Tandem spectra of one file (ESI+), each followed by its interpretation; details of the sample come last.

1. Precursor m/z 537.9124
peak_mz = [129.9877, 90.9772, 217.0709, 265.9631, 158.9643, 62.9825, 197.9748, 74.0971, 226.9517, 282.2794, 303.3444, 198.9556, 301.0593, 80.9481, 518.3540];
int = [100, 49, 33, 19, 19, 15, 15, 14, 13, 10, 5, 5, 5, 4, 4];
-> Likely inorganic or metal-containing ion. Estimated probability 0.80. RT = 13.6 min

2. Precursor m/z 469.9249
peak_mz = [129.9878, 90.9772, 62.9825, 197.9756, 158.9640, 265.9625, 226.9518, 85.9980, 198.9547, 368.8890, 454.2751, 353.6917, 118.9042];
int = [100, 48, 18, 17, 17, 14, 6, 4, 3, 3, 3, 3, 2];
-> Likely inorganic or metal-containing ion. Estimated probability 0.80. RT = 13.7 min

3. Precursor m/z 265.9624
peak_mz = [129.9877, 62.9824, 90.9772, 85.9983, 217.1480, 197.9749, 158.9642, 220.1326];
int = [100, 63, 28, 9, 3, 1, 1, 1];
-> Likely inorganic or metal-containing ion. Estimated probability 0.80. RT = 13.7 min

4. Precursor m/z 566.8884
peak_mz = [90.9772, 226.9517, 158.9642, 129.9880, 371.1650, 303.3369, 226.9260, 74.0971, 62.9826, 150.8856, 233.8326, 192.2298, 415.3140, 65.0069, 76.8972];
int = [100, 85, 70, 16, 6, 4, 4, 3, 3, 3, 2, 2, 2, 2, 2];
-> Likely inorganic or metal-containing ion. Estimated probability 0.80. RT = 13.7 min

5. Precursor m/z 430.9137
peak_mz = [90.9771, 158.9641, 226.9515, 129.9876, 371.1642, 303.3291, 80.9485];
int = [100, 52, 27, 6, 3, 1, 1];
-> Likely salt cluster ion: C6H6O12Na7+. Estimated probability 0.84. RT = 13.7 min

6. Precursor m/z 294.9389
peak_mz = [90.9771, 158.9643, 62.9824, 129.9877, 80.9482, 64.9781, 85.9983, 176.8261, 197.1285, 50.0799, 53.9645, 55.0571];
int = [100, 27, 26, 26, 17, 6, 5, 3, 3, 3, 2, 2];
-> Likely inorganic or metal-containing ion. Estimated probability 0.80. RT = 13.7 min

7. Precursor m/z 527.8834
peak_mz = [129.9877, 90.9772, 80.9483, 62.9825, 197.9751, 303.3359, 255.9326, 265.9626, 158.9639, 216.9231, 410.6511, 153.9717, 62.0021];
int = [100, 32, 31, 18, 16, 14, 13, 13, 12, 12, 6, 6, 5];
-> Likely inorganic or metal-containing ion. Estimated probability 0.80. RT = 13.8 min

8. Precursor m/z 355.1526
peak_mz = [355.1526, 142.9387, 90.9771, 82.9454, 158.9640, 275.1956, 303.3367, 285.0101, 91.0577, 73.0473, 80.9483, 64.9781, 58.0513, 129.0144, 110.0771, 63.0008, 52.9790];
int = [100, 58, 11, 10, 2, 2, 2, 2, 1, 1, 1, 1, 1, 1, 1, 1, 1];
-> Likely siloxane background ion. A better scan would help confirm this. Estimated probability 0.93. RT = 13.8 min

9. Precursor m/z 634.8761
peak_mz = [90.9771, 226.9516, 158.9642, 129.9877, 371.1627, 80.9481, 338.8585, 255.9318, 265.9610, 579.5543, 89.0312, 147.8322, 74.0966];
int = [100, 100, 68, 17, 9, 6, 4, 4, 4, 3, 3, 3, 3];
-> Likely inorganic or metal-containing ion. Estimated probability 0.80. RT = 13.8 min

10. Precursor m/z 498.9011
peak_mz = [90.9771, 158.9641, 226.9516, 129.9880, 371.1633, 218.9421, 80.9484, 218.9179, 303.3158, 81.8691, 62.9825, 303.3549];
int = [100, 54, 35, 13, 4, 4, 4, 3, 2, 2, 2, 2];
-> Likely salt cluster ion: C7H3O10F6Na6+. Estimated probability 0.96. RT = 13.8 min

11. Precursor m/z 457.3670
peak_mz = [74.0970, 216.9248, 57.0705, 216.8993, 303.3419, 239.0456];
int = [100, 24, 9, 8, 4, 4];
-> Small ions: 74.0970 C4H12N+, 57.0705 C4H9+. No formula scored well. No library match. RT = 13.8 min

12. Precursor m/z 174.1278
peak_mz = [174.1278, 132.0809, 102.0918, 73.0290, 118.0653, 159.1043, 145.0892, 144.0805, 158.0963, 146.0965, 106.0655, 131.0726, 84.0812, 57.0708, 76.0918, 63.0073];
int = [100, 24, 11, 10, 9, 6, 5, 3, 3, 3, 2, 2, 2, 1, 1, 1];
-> [M+H]+ of C12H15N, probably 2,2,4-Trimethyl-1,2-dihydroquinoline, CC1=CC(C)(C)Nc2ccccc21. Likely class: Quinolines and derivatives. Estimated probability 0.76. RT = 13.9 min.
Fragment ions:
- 57.0708 C4H9+
- 84.0812 C5H10N+ (loss of C7H6)
- 106.0655 C7H8N+ (loss of C5H8)
- 118.0653 C8H8N+ (loss of C4H8)
- 132.0809 C9H10N+ (loss of C3H6)
- 144.0805 C10H10N+ (loss of C2H6)
- 145.0892 C10H11N+•
- 146.0965 C10H12N+ (loss of C2H4)
- 158.0963 C11H12N+ (loss of CH4)
- 159.1043 C11H13N+•
- 174.1278 precursor
Candidates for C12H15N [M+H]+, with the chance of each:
- 2,2,4-Trimethyl-1,2-dihydroquinoline, CC1=CC(C)(C)Nc2ccccc21 (76%)
- other (24%)

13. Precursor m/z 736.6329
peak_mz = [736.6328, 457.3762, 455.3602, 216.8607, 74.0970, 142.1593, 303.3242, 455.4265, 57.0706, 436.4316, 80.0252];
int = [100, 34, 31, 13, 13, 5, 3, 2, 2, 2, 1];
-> Small ions: 142.1593 C9H20N+, 74.0970 C4H12N+. No formula scored well. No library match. RT = 13.9 min

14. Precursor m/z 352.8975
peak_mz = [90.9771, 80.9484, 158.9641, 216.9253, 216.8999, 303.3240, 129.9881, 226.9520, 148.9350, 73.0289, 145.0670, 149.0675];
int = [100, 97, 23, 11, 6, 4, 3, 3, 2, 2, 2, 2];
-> Likely inorganic or metal-containing ion. Estimated probability 0.80. RT = 13.9 min

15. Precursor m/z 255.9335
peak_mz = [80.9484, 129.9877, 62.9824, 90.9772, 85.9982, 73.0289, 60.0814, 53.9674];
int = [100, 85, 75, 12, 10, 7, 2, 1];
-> Likely inorganic or metal-containing ion. Estimated probability 0.80. RT = 13.9 min

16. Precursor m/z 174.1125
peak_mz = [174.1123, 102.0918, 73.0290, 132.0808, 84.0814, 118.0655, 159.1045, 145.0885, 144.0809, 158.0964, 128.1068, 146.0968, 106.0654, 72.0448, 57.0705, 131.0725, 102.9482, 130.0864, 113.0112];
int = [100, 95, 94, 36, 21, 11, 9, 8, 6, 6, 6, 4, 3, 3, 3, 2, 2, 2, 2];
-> Best ion formula, uncertain: C8H16NO3+. Estimated probability 0.81. RT = 13.9 min.
Fragment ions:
- 73.0290 C3H5O2+
- 84.0814 C5H10N+ (loss of C3H6O3)
- 102.0918 C5H12NO+ (loss of C3H4O2)
- 128.1068 C7H14NO+ (loss of CH2O2)
- 174.1123 precursor

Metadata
Source given for the study: environmental samples
MS platform: Q Exactive HF
Preparation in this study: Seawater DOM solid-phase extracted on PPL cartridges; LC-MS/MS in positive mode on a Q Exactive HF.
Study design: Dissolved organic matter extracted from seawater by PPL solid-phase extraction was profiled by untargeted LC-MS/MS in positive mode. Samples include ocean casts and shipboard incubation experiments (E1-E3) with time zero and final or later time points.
Sample: extract: PPL solid-phase extraction; method: LC-MS/MS positive mode, Q Exactive HF; setting: incubation experiment E1; material: seawater dissolved organic matter
Title: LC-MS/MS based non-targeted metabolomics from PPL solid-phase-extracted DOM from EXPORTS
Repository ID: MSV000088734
